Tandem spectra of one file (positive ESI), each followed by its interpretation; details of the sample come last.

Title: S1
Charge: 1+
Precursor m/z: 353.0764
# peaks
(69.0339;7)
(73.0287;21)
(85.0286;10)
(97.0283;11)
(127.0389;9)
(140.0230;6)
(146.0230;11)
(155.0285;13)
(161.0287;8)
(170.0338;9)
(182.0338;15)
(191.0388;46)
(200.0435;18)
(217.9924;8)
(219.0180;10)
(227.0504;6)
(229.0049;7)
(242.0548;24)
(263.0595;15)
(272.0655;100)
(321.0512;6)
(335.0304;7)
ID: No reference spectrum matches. Formula: undetermined. Low-mass fragments fit 127.0389 C6H7O3+, 97.0283 C5H5O2+, 85.0286 C4H5O2+, 73.0287 C3H5O2+, 69.0339 C4H5O+. tR 15 s.

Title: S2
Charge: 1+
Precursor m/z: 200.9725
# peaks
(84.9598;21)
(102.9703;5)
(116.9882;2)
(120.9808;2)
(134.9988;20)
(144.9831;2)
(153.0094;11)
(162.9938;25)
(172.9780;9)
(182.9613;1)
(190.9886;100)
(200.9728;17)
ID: Probably not a sample metabolite as such: calcium adduct ion, CaC8H3NO3+. tR 14 s.

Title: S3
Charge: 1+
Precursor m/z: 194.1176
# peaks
(58.0657;18) (C3H8N+)
(70.0065;1)
(76.9981;1)
(107.0488;1)
(135.0440;55) (C8H7O2+ loss of C3H9N)
(158.2076;1)
(194.1176;100) (C11H16NO2+ (precursor))
ID: Likely formula C11H16NO2 ([M]+, ion C11H16NO2+). tR 3 s.
Candidates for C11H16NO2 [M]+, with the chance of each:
  (4-carboxyphenyl)methyl-trimethylazanium, C[N+](C)(C)Cc1ccc(C(=O)O)cc1 (52%)
  (3-carboxyphenyl)methyl-trimethylazanium, C[N+](C)(C)Cc1cccc(C(=O)O)c1 (6%)
  not listed (42%)

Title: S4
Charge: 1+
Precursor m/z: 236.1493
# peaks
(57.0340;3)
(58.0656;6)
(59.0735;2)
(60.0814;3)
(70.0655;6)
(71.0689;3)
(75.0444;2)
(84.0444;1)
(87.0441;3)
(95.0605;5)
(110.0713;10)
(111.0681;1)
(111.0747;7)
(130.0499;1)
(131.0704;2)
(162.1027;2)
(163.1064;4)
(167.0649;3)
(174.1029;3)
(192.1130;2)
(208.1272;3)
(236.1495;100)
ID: Tentative composition C10H22NO5+. A better scan would help confirm this. tR 21 s.

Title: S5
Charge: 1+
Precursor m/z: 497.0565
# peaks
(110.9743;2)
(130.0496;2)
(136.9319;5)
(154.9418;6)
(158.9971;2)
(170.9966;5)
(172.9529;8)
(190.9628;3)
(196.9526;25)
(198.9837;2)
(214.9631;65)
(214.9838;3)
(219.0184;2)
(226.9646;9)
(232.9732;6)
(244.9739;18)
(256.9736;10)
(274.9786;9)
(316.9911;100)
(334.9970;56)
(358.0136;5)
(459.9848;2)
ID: Reads as inorganic or metal-containing ion. tR 21 s.

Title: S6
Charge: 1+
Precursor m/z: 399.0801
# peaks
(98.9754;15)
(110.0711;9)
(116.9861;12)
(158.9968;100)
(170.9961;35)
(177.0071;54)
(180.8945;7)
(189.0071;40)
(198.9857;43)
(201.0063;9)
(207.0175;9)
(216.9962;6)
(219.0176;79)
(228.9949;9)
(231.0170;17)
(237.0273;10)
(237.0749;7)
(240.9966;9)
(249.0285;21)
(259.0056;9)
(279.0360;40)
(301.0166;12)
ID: Reads as metal adduct ion. A better scan would help confirm this. tR 16 s.

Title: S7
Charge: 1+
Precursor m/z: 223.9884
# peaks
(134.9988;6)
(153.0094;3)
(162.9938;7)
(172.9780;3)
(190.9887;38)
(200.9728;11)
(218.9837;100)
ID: Reads as metal adduct ion. tR 14 s.

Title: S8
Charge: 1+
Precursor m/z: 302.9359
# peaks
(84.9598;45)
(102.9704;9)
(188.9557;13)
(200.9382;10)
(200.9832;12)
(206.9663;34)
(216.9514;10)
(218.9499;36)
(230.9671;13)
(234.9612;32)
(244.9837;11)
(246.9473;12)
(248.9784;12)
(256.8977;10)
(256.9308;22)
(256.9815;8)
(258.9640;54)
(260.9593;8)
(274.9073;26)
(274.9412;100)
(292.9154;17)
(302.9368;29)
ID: Reads as inorganic or metal-containing ion. tR 15 s.

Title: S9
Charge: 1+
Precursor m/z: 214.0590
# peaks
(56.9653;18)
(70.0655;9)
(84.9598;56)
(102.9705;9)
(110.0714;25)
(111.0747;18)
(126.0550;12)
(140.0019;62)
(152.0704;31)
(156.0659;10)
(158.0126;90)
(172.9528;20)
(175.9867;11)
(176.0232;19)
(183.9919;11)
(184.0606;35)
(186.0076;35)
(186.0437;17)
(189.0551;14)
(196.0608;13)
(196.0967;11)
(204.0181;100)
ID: Tentative composition C6H13KN3O3+. This ion alone may not settle the call. tR 19 s.

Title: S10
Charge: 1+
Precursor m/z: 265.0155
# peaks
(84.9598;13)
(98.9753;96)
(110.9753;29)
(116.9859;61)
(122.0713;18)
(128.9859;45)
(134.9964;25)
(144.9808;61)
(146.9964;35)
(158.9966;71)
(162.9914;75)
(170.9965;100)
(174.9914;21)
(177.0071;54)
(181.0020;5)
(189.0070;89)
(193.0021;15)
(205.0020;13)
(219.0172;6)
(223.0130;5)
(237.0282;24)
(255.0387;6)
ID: Probably not a sample metabolite as such: calcium adduct ion, CaC12H10O3Na+. tR 16 s.

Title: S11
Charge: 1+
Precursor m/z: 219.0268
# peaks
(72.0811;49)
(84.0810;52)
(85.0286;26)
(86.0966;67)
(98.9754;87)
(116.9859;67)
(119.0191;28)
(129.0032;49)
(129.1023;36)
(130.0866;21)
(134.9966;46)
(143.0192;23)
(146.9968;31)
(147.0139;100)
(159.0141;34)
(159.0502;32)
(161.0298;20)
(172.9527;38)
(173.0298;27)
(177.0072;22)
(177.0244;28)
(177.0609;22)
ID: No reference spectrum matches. Formula: undetermined. Low-mass fragments fit 85.0286 C4H5O2+. tR 17 s.

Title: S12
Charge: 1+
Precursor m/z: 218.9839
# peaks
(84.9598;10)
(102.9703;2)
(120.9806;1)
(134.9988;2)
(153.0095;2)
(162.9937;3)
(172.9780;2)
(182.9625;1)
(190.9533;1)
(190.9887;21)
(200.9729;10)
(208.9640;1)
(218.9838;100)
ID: Probably not a sample metabolite as such: calcium adduct ion, CaC8H5NO4+. tR 13 s.

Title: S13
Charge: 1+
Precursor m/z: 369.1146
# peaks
(67.0547;12) (C5H7+)
(84.0446;29) (C4H6NO+)
(95.0492;39) (C6H7O+)
(101.0709;19) (C4H9N2O+)
(112.0757;17) (C6H10NO+)
(129.0660;13) (C5H9N2O2+)
(130.0499;94) (C5H8NO3+)
(141.0370;11) (C7H9OS+)
(147.0767;11) (C5H11N2O3+)
(159.0474;18) (C7H11O2S+)
(173.0123;7) (C3H9O6S+)
(176.0737;15) (C7H14NO2S+)
(196.0970;6) (C10H14NO3+)
(198.9858;8)
(223.0468;15) (C8H15O3S2+)
(223.1080;10) (C11H15N2O3+)
(224.0919;23) (C11H14NO4+)
(241.1183;100) (C11H17N2O4+)
(271.0247;6)
(287.1064;12) (C12H19N2O4S+ loss of CH6O2S)
(288.0905;12) (C12H18NO5S+ loss of CH7NOS)
(305.1172;46) (C12H21N2O5S+ loss of CH4OS)
ID: Tentative composition C13H25N2O6S2+. tR 24 s.

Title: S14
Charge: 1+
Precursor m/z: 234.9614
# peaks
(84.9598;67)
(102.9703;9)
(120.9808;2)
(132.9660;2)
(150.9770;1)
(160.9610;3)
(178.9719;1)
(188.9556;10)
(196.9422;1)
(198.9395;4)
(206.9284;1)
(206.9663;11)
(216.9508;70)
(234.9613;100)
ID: Reads as inorganic or metal-containing ion. tR 14 s.

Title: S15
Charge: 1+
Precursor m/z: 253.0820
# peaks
(55.0184;3)
(56.9653;3)
(69.0703;4) (C5H9+)
(73.0651;3) (C4H9O+)
(97.0649;10) (C6H9O+)
(110.0714;11)
(120.0809;15) (C8H10N+)
(121.0396;20) (C6H5N2O+)
(136.0758;6) (C8H10NO+)
(139.0502;77) (C6H7N2O2+)
(154.9419;6)
(172.9525;19)
(173.0123;23)
(177.0659;3) (C9H9N2O2+ loss of C2H4O3)
(189.0580;14)
(190.9635;6)
(191.0228;20)
(217.0615;6) (C11H9N2O3+ loss of 2 H2O)
(235.0717;53) (C11H11N2O4+ loss of H2O)
(235.1087;3)
(235.1203;3)
(253.0821;100) (C11H13N2O5+ (precursor))
ID: Tentative composition C11H13N2O5+. tR 24 s.

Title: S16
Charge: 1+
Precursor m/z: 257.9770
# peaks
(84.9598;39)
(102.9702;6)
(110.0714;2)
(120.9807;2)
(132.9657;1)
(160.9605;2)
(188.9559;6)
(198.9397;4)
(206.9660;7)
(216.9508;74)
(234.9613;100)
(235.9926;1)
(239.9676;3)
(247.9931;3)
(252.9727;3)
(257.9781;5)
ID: Reads as inorganic or metal-containing ion. tR 14 s.

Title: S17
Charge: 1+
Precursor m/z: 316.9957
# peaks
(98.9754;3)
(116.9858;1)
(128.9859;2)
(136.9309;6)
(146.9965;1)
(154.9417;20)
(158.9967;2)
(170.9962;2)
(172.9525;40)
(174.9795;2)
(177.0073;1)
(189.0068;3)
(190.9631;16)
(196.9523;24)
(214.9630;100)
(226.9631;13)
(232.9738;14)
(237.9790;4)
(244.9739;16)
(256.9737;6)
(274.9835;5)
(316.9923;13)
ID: Reads as inorganic or metal-containing ion. tR 20 s.

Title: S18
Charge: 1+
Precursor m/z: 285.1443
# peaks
(69.0338;3)
(69.0703;6) (C5H9+)
(71.0495;5) (C4H7O+)
(73.0651;2)
(97.0284;2)
(97.0648;7) (C6H9O+)
(110.0712;8)
(121.0397;12) (C6H5N2O+)
(124.0393;2)
(129.0907;3)
(139.0502;100) (C6H7N2O2+)
(156.0769;5)
(172.9522;3)
(190.9635;2)
(191.0225;2)
(235.0720;5)
(253.0822;11)
(253.1186;16) (C12H17N2O4+ loss of CH4O)
(267.0981;12)
(267.1352;3)
(268.1000;2)
(285.1449;78) (C13H21N2O5+ (precursor))
ID: [M+H]+ of C13H20N2O5, probably Palythene, CC=CNC1=C(OC)C(=NCC(=O)O)CC(O)(CO)C1. Likely class: Carboxylic acids and derivatives. A better scan would help confirm this. tR 25 s.
Candidates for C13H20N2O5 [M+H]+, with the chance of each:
  Palythene, CC=CNC1=C(OC)C(=NCC(=O)O)CC(O)(CO)C1 (89%)
  not listed (11%)

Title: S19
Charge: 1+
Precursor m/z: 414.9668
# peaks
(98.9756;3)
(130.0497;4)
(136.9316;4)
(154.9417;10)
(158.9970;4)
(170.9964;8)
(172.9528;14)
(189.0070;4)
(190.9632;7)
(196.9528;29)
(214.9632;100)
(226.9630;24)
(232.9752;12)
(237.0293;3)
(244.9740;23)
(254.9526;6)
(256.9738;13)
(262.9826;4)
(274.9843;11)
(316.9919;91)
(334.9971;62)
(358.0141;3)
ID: Reads as inorganic or metal-containing ion. tR 22 s.

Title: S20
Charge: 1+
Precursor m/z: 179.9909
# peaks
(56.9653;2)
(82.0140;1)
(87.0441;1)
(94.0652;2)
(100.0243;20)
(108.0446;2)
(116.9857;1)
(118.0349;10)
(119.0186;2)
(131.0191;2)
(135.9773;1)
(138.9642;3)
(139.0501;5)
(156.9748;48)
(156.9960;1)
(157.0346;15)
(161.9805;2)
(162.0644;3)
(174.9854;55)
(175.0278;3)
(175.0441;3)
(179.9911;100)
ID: Reads as inorganic or metal-containing ion. A better scan would help confirm this. tR 15 s.

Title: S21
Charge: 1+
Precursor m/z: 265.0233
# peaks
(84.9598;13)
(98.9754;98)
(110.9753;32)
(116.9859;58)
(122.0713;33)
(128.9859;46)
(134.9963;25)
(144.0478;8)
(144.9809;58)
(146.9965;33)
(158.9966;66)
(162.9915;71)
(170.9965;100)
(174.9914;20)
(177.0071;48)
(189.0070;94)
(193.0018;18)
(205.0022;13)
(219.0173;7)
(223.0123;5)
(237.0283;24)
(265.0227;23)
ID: Probably not a sample metabolite as such: calcium adduct ion, CaC7H13O8+. tR 18 s.

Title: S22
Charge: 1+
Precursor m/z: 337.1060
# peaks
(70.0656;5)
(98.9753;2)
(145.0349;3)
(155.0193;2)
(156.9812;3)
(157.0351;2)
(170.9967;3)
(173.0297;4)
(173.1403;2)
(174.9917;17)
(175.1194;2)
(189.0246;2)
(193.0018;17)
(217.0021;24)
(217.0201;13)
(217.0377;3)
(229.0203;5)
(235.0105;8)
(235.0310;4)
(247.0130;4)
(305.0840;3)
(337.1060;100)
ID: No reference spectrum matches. Formula: undetermined. Low-mass fragments fit 70.0656 C4H8N+. tR 19 s.

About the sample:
Sample origin: Homo sapiens
Mass spectrometer: Q Exactive
Study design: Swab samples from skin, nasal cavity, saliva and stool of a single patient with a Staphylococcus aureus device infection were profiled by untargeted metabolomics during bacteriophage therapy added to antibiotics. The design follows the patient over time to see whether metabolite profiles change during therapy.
Preparation in this study: Dry swabs extracted with ethanol-water or methanol-water, with sulfa drug internal standards; reverse-phase C18 LC-MS on Q Exactive, positive electrospray.
Run details: time: day 12; material: skin swab; treatment: bacteriophage therapy with antibiotics; extract: ethanol-water (1:1); method: C18 reverse phase, positive ESI, Q Exactive; clinical group: Staphylococcus aureus device infection
Title: Bacteriophage
